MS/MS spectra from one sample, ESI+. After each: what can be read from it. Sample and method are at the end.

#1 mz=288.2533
**70-100%** 88.076 [C4H10NO+]
**30-70%** 90.977	227.201 [C14H27O2+ (C2H7NO lost)]	288.253 [C16H34NO3+ precursor]
**10-30%** 69.070 [C5H9+]	70.065 [C4H8N+]	81.070 [C6H9+]	83.086 [C6H11+]	95.086 [C7H11+]	97.101 [C7H13+]	106.086 [C4H12NO2+]	109.101 [C8H13+]	113.060 [C6H9O2+]	220.935
**0-10%** 55.055 [C4H7+]	57.070 [C4H9+]	91.054 [C7H7+]	97.065 [C6H9O+]	99.081 [C6H11O+]	107.085 [C8H11+]	113.096 [C7H13O+]	114.063	115.076 [C6H11O2+]	116.071 [C5H10NO2+]	121.101 [C9H13+]	123.081 [C8H11O+]	123.117 [C9H15+]	125.096 [C8H13O+]	133.101 [C10H13+]	135.117 [C10H15+]	147.117 [C11H15+]	169.086	169.122	217.195 [C16H25+ (H9NO3 lost)]	228.204	235.205 [C16H27O+ (2 H2O + NH3 lost)]
Call: C16H34NO3+; most likely C16H33NO3 as [M+H]+. No structure assigned. Retention time: 263 s.

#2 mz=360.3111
**70-100%** 266.284 [C18H36N+ (C2H6O4 lost)]	342.300 [C20H40NO3+ (H2O lost)]
**30-70%** 187.024
**10-30%** 67.055 [C5H7+]	69.070 [C5H9+]	81.070 [C6H9+]	83.086 [C6H11+]	91.889	93.070 [C7H9+]	95.086 [C7H11+]	97.065 [C6H9O+]	97.101 [C7H13+]	99.044 [C5H7O2+]	107.086 [C8H11+]	109.065 [C7H9O+]	109.101 [C8H13+]	121.102 [C9H13+]	123.117 [C9H15+]	125.096 [C8H13O+]	133.101 [C10H13+]	141.019	153.091 [C9H13O2+]	159.029	169.013	215.019	267.287	296.295 [C19H38NO+ (CH2O2 + H2O lost)]	343.304
**0-10%** 101.060 [C5H9O2+]	123.081 [C8H11O+]	125.060 [C7H9O2+]	127.076 [C7H11O2+]	149.060	195.139 [C12H19O2+]	263.201	325.201
Call: Best ion formula, uncertain: C20H42NO4+. Retention time: 262 s.

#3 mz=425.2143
**70-100%** 425.215 [C20H34NaO8+ precursor]
**10-30%** 99.044 [C5H7O2+]	299.140	408.275
**0-10%** 71.049 [C4H7O+]	81.070 [C6H9+]	85.065 [C5H9O+]	89.060 [C4H9O2+]	93.070 [C7H9+]	95.049 [C6H7O+]	95.086 [C7H11+]	99.081 [C6H11O+]	107.086 [C8H11+]	109.065 [C7H9O+]	109.101 [C8H13+]	111.081 [C7H11O+]	121.101 [C9H13+]	125.096 [C8H13O+]	127.076 [C7H11O2+]	133.086 [C6H13O3+]	135.081 [C9H11O+]	135.117 [C10H15+]	145.101 [C11H13+]	149.097 [C10H13O+]	151.112 [C10H15O+]	153.091 [C9H13O2+]	165.091 [C10H13O2+]	173.097 [C12H13O+]	181.084 [C8H14NaO3+]	183.102 [C10H15O3+]	193.123 [C12H17O2+]	193.872	237.111 [C11H18NaO4+]	268.134	373.202	378.790
Call: Best ion formula, uncertain: C20H34NaO8+. This ion alone may not settle the call. Retention time: 238 s.

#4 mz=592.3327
**70-100%** 227.128 [C12H19O4+]
**30-70%** 83.086 [C6H11+]	97.101 [C7H13+]	125.096 [C8H13O+]	213.112 [C11H17O4+]
**10-30%** 111.081 [C7H11O+]	139.076 [C8H11O2+]	143.070 [C7H11O3+]	157.086 [C8H13O3+]	171.102 [C9H15O3+]	175.097 [C8H15O4+]	189.113 [C9H17O4+]	199.097 [C10H15O4+]	369.191 [C19H29O7+]	387.202 [C19H31O8+]
**0-10%** 55.055 [C4H7+]	67.055 [C5H7+]	69.070 [C5H9+]	79.054 [C6H7+]	84.089	91.887	91.890	97.065 [C6H9O+]	107.086 [C8H11+]	125.060 [C7H9O2+]	135.081 [C9H11O+]	153.091 [C9H13O2+]	214.116	217.107 [C10H17O5+]	228.131	231.123 [C11H19O5+]	245.138 [C12H21O5+]	383.207 [C20H31O7+]	397.222 [C21H33O7+]	401.217 [C20H33O8+]	415.233 [C21H35O8+]
Call: Best ion formula, uncertain: C28H50NO12+. Retention time: 270 s.

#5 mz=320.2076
**70-100%** 151.076 [C9H11O2+]
**30-70%** 123.081 [C8H11O+]
**10-30%** 81.070 [C6H9+]	83.086 [C6H11+]	85.065 [C5H9O+]	95.086 [C7H11+]	97.065 [C6H9O+]	97.101 [C7H13+]	99.044 [C5H7O2+]	107.086 [C8H11+]	109.065 [C7H9O+]	109.101 [C8H13+]	111.081 [C7H11O+]	125.097 [C8H13O+]	169.086 [C9H13O3+]	187.097 [C9H15O4+]	189.112 [C9H17O4+]	194.118	199.170 [C12H23O2+]
**0-10%** 67.055 [C5H7+]	79.054 [C6H7+]	91.888	99.080 [C6H11O+]	101.060 [C5H9O2+]	113.060 [C6H9O2+]	121.102 [C9H13+]	129.914	133.102 [C10H13+]	139.112 [C9H15O+]	141.091 [C8H13O2+]	152.079	153.092 [C9H13O2+]	177.127 [C12H17O+]	183.102	249.185	267.175
Call: Best ion formula, uncertain: C15H30NO6+. This ion alone may not settle the call. Retention time: 250 s.

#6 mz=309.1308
**70-100%** 309.131 [C14H22NaO6+ precursor]
**0-10%** 55.055 [C4H7+]	67.055 [C5H7+]	69.070 [C5H9+]	71.086 [C5H11+]	81.070 [C6H9+]	83.086 [C6H11+]	90.977	91.054 [C7H7+]	93.070 [C7H9+]	95.086 [C7H11+]	97.101 [C7H13+]	99.044 [C5H7O2+]	107.085 [C8H11+]	109.065 [C7H9O+]	109.101 [C8H13+]	119.086 [C9H11+]	123.081 [C8H11O+]	125.096 [C8H13O+]	127.112 [C8H15O+]	133.102 [C10H13+]	135.081 [C9H11O+]	137.096 [C9H13O+]	145.102 [C11H13+]	147.117 [C11H15+]	149.096 [C10H13O+]	155.107 [C9H15O2+]	159.117 [C12H15+]	163.112 [C11H15O+]	179.107 [C11H15O2+]	193.123 [C12H17O2+]	254.871	275.200	291.196	292.199	293.211
Call: Best ion formula, uncertain: C14H22NaO6+. This ion alone may not settle the call. Retention time: 260 s.

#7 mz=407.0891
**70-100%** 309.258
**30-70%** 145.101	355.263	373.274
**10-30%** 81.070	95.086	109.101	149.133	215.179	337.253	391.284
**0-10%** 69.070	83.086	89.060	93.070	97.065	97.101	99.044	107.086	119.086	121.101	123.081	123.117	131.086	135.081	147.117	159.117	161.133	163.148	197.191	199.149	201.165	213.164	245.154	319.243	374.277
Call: Fragments with one fitting formula: 163.148 C12H19+, 161.133 C12H17+, 149.133 C11H17+, 147.117 C11H15+, 145.101 C11H13+, 135.081 C9H11O+, 121.101 C9H13+, 119.086 C9H11+, 109.101 C8H13+, 107.086 C8H11+, 99.044 C5H7O2+, 97.101 C7H13+, 97.065 C6H9O+, 95.086 C7H11+, 93.070 C7H9+, 83.086 C6H11+, 81.070 C6H9+, 69.070 C5H9+. Retention time: 282 s.

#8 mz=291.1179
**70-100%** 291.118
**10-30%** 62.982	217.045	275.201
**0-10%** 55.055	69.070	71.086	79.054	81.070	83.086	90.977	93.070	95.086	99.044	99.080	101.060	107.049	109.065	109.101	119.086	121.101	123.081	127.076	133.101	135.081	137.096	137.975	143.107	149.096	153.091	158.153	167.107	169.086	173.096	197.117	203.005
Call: Fragments with one fitting formula: 149.096 C10H13O+, 137.096 C9H13O+, 135.081 C9H11O+, 133.101 C10H13+, 127.076 C7H11O2+, 123.081 C8H11O+, 121.101 C9H13+, 119.086 C9H11+, 109.101 C8H13+, 109.065 C7H9O+, 107.049 C7H7O+, 101.060 C5H9O2+, 99.080 C6H11O+, 99.044 C5H7O2+, 95.086 C7H11+, 93.070 C7H9+, 83.086 C6H11+, 81.070 C6H9+, 79.054 C6H7+, 71.086 C5H11+, 69.070 C5H9+, 55.055 C4H7+. Retention time: 271 s.

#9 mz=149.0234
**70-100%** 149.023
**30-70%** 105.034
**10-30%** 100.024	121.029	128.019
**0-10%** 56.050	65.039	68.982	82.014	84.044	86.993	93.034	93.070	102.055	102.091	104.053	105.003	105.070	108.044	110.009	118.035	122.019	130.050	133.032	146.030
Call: The ion is C8H5O3+. Possibly formed in the source. Retention time: 266 s.

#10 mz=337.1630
**70-100%** 101.060 [C5H9O2+]
**30-70%** 211.095 [C9H16NaO4+]	337.162 [C16H26NaO6+ precursor]
**10-30%** 81.070 [C6H9+]	95.086 [C7H11+]	97.065 [C6H9O+]	99.081 [C6H11O+]	107.086 [C8H11+]	123.081 [C8H11O+]	135.117 [C10H15+]	147.044 [C9H7O2+]	149.057 [C7H10NaO2+]	177.055 [C10H9O3+]	255.211	273.221
**0-10%** 59.050 [C3H7O+]	79.050	85.065 [C5H9O+]	87.044 [C4H7O2+]	103.141	105.034 [C7H5O+]	105.070 [C8H9+]	109.101 [C8H13+]	111.080 [C7H11O+]	113.060 [C6H9O2+]	113.096 [C7H13O+]	121.101 [C9H13+]	125.096 [C8H13O+]	149.097 [C10H13O+]	149.133 [C11H17+]	163.112 [C11H15O+]	167.107 [C10H15O2+]	173.096 [C12H13O+]	178.911	282.900	321.170
Call: C16H26NaO6+; most likely C16H26O6 as [M+Na]+. No structure assigned. This scan alone may not settle the call. Retention time: 247 s.

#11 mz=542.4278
**70-100%** 89.060 [C4H9O2+]
**30-70%** 69.070 [C5H9+]	133.086 [C6H13O3+]
**10-30%** 55.055 [C4H7+]	57.070 [C4H9+]	83.086 [C6H11+]	95.086 [C7H11+]	97.101 [C7H13+]	111.117 [C8H15+]	327.201 [C14H31O8+]
**0-10%** 57.973	61.051	61.982	63.005	67.055 [C5H7+]	69.034 [C4H5O+]	76.986 [CHO4+]	87.044 [C4H7O2+]	98.042	99.044 [C5H7O2+]	109.101 [C8H13+]	125.133 [C9H17+]	131.071 [C6H11O3+]	135.123	137.133 [C10H17+]	211.109	226.039	321.754	394.360	503.975	507.389 [C27H55O8+ (H2O + NH3 lost)]
Call: C27H60NO9+; most likely C27H56O9 as [M+NH4]+. No structure assigned. Retention time: 274 s.
Ranked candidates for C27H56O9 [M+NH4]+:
CCCCCCCCCCCC(O)COCCOCCOCCOCCOCCOCCOCCO (in silico) 9%
CCCCCCCCCCCCOCOCCOCCOCCOCCOCCOCCOCCO 5%
not listed 86%

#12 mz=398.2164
**70-100%** 105.034 [C7H5O+]	149.060 [C9H9O2+]
**30-70%** 215.128 [C11H19O4+]
**10-30%** 71.086 [C5H11+]	177.055 [C10H9O3+]
**0-10%** 55.055 [C4H7+]	57.070 [C4H9+]	64.978	67.055 [C5H7+]	79.054 [C6H7+]	83.086 [C6H11+]	85.101 [C6H13+]	89.059 [C4H9O2+]	91.889	93.070 [C7H9+]	101.060 [C5H9O2+]	107.086 [C8H11+]	109.101 [C8H13+]	111.044 [C6H7O2+]	114.091	117.021	119.086 [C9H11+]	121.101 [C9H13+]	123.042	123.081 [C8H11O+]	123.117 [C9H15+]	129.055 [C6H9O3+]	131.118	133.102 [C10H13+]	150.063	173.062	185.134 [C14H17+]	207.066 [C11H11O4+]	209.117 [C12H17O3+]	216.131	236.204
Call: C20H32NO7+; most likely C20H28O7 as [M+NH4]+. No structure assigned. Likely class: Benzene and substituted derivatives. Retention time: 280 s.
Ranked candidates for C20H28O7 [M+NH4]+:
O=C(O)CCCCCCCC(=O)OCCOCCOC(=O)c1ccccc1 (in silico) 12%
C#CCOCCOCCOCCOCCOCCOC(=O)c1ccccc1 4%
not listed 84%

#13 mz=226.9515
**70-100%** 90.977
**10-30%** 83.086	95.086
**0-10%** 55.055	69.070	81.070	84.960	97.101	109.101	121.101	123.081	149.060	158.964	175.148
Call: Probably not a sample metabolite as such: salt cluster ion, C3HO4F3Na3+. Retention time: 287 s.

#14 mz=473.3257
**70-100%** 473.326 [C29H45O5+ precursor]
**10-30%** 95.085 [C7H11+]	119.086 [C9H11+]	159.117 [C12H15+]	161.132 [C12H17+]	173.132 [C13H17+]	175.148 [C13H19+]	189.164 [C14H21+]	235.169 [C15H23O2+]
**0-10%** 64.978	81.070 [C6H9+]	91.889	93.070 [C7H9+]	105.070 [C8H9+]	107.086 [C8H11+]	109.065 [C7H9O+]	109.101 [C8H13+]	111.081 [C7H11O+]	121.101 [C9H13+]	123.081 [C8H11O+]	131.086 [C10H11+]	133.101 [C10H13+]	135.117 [C10H15+]	137.096 [C9H13O+]	145.101 [C11H13+]	147.117 [C11H15+]	149.096 [C10H13O+]	165.091 [C10H13O2+]	171.117 [C13H15+]	191.143 [C13H19O+]	209.118 [C12H17O3+]	215.143 [C15H19O+]	217.159 [C15H21O+]	219.138 [C14H19O2+]	221.154 [C14H21O2+]	283.135
Call: C29H45O5+; most likely C29H44O5 as [M+H]+. No structure assigned. Likely class: Prenol lipids. Retention time: 264 s.

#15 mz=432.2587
**70-100%** 81.070 [C6H9+]	117.070 [C9H9+]	209.118 [C12H17O3+]
**30-70%** 95.049 [C6H7O+]	99.044 [C5H7O2+]	101.060 [C5H9O2+]	125.096 [C8H13O+]	131.086 [C10H11+]	133.102 [C10H13+]	157.101 [C12H13+]	167.107 [C10H15O2+]	175.112 [C12H15O+]	191.107 [C12H15O2+]	397.222 [C21H33O7+ (H2O + NH3 lost)]
**10-30%** 55.055 [C4H7+]	79.054 [C6H7+]	91.054 [C7H7+]	93.070 [C7H9+]	95.086 [C7H11+]	97.065 [C6H9O+]	105.070 [C8H9+]	107.086 [C8H11+]	109.065 [C7H9O+]	109.101 [C8H13+]	121.102 [C9H13+]	123.081 [C8H11O+]	125.060 [C7H9O2+]	129.055 [C6H9O3+]	147.081 [C10H11O+]	149.096 [C10H13O+]	163.112 [C11H15O+]	165.091 [C10H13O2+]	183.102 [C10H15O3+]	189.113 [C9H17O4+]	227.128 [C12H19O4+]	235.133 [C14H19O3+]
Call: C21H38NO8+; most likely C21H34O8 as [M+NH4]+. No structure assigned. This scan alone may not settle the call. Retention time: 237 s.

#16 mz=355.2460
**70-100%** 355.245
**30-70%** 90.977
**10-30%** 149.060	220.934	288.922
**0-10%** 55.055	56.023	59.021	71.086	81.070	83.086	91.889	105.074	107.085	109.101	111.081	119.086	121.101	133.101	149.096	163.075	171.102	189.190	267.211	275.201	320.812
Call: Fragments with one fitting formula: 149.096 C10H13O+, 133.101 C10H13+, 121.101 C9H13+, 119.086 C9H11+, 111.081 C7H11O+, 109.101 C8H13+, 107.085 C8H11+, 83.086 C6H11+, 81.070 C6H9+, 71.086 C5H11+, 55.055 C4H7+. Retention time: 273 s.

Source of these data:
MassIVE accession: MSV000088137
